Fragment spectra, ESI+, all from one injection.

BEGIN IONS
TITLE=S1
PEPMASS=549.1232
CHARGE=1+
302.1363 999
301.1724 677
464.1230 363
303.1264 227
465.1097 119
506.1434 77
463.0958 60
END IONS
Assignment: Best ion formula, uncertain: C25H25O14+. A better scan would help confirm this. Some main peaks are unassigned, so the spectrum may be mixed. Retention time: 51.0 min. Energy setting: 35.

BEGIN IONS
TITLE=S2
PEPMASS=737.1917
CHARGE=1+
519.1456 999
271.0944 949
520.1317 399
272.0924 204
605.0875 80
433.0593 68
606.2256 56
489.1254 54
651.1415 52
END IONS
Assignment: Formula candidates: C27H38N4O18P+ (score 0.11, explains 93%). Retention time: 51.0 min. Energy setting: 35.

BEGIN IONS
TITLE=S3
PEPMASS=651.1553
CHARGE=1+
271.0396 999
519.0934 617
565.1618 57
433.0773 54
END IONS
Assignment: Best ion formula, uncertain: C29H31O17+. A better scan would help confirm this. (p = 0.79). Retention time: 51.5 min. Energy setting: 35.
Structure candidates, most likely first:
  O=C(O)CC(=O)OCC1OC(Oc2cc3c(O)cc(O)cc3[o+]c2-c2ccc(O)cc2)C(OC2OCC(O)C(O)C2O)C(O)C1O as [M]+: 11%
  Malonylapiin, O=C(O)CC(=O)OCC1OC(Oc2cc(O)c3c(=O)cc(-c4ccc(O)cc4)oc3c2)C(OC2OCC(O)(CO)C2O)C(O)C1O as [M+H]+: 4%
  something else: 85%
Fragment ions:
  433.0773 C20H17O11+
  519.0934 C27H19O11+ loss of C2H12O6

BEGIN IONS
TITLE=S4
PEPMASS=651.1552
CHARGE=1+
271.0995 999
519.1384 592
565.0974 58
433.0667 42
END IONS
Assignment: Best ion formula, uncertain: C29H31O17+. A better scan would help confirm this. Some main peaks are unassigned, so the spectrum may be mixed. Retention time: 51.5 min. Energy setting: 35.

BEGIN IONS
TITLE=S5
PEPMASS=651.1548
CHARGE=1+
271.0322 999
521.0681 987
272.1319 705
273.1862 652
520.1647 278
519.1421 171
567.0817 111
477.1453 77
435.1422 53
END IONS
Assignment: Best ion formula, uncertain: C29H31O17+. A better scan would help confirm this. Retention time: 51.4 min. Energy setting: 35.

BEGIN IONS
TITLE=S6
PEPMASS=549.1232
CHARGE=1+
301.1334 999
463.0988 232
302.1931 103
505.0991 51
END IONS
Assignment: Best ion formula, uncertain: C25H25O14+. A better scan would help confirm this. Some main peaks are unassigned, so the spectrum may be mixed. Retention time: 51.0 min. Energy setting: 35.

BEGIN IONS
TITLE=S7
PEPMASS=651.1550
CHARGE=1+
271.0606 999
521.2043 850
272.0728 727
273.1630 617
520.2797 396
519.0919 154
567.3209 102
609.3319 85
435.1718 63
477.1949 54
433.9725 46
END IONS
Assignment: Best ion formula, uncertain: C29H31O17+. A better scan would help confirm this. (p = 0.79). Retention time: 51.4 min. Energy setting: 35.
Structure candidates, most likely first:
  O=C(O)CC(=O)OCC1OC(Oc2cc3c(O)cc(O)cc3[o+]c2-c2ccc(O)cc2)C(OC2OCC(O)C(O)C2O)C(O)C1O as [M]+: 11%
  Malonylapiin, O=C(O)CC(=O)OCC1OC(Oc2cc(O)c3c(=O)cc(-c4ccc(O)cc4)oc3c2)C(OC2OCC(O)(CO)C2O)C(O)C1O as [M+H]+: 4%
  something else: 85%
Fragment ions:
  271.0606 C15H11O5+
  273.1630 C21H21+
  519.0919 C27H19O11+ loss of C2H12O6

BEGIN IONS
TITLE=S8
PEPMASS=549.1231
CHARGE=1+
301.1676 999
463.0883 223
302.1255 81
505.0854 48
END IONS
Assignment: Best ion formula, uncertain: C25H25O14+. A better scan would help confirm this. Retention time: 51.0 min. Energy setting: 35.

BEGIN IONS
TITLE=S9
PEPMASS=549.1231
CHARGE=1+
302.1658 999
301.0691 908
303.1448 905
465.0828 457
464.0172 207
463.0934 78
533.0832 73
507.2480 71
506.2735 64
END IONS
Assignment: Best ion formula, uncertain: C25H25O14+. A better scan would help confirm this. Retention time: 51.0 min. Energy setting: 35.

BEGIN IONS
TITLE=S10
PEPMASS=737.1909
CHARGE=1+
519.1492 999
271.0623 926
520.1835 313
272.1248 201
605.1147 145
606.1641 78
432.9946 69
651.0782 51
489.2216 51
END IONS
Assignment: Formula candidates: C27H38N4O18P+ (score 0.13, explains 94%). Retention time: 51.0 min. Energy setting: 35.

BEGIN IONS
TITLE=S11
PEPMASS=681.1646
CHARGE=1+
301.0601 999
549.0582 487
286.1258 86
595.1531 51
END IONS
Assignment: Formula candidates: C24H34N4O17P+ (score 0.08, explains 92%). Retention time: 51.3 min. Energy setting: 35.

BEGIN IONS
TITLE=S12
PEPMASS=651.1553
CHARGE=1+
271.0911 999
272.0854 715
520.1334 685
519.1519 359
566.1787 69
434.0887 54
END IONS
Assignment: Best ion formula, uncertain: C29H31O17+. A better scan would help confirm this. Retention time: 51.5 min. Energy setting: 35.

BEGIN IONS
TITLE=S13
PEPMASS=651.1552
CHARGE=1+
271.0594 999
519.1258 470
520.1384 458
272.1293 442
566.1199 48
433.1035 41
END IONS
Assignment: Best ion formula, uncertain: C29H31O17+. A better scan would help confirm this. (p = 0.79). Retention time: 51.5 min. Energy setting: 35.
Structure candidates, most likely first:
  O=C(O)CC(=O)OCC1OC(Oc2cc3c(O)cc(O)cc3[o+]c2-c2ccc(O)cc2)C(OC2OCC(O)C(O)C2O)C(O)C1O as [M]+: 11%
  Malonylapiin, O=C(O)CC(=O)OCC1OC(Oc2cc(O)c3c(=O)cc(-c4ccc(O)cc4)oc3c2)C(OC2OCC(O)(CO)C2O)C(O)C1O as [M+H]+: 4%
  something else: 85%
Fragment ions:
  271.0594 C15H11O5+
  520.1384 C28H24O10+•

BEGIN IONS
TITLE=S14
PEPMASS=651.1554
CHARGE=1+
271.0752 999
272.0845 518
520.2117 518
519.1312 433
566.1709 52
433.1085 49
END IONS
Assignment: Formula candidates: C21H37N2O17P2+ (score 0.32, explains 89%). Retention time: 51.1 min. Energy setting: 35.

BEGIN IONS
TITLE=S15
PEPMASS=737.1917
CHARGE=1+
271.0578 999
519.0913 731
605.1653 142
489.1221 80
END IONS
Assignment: Formula candidates: C38H33N4O10S+ (score 0.09, explains 88%). Retention time: 51.4 min. Energy setting: 35.

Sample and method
Listed for the study as a whole: Petroselinum crispum, blank sample
Instrument: LTQ-FT (Thermo Fisher Scientific)
Sample: tissue: shoot; organism: Petroselinum crispum; treatment: greenhouse grown, 34S labeled; cultivar: Paramount
Study: LC-MS analysis of parsley
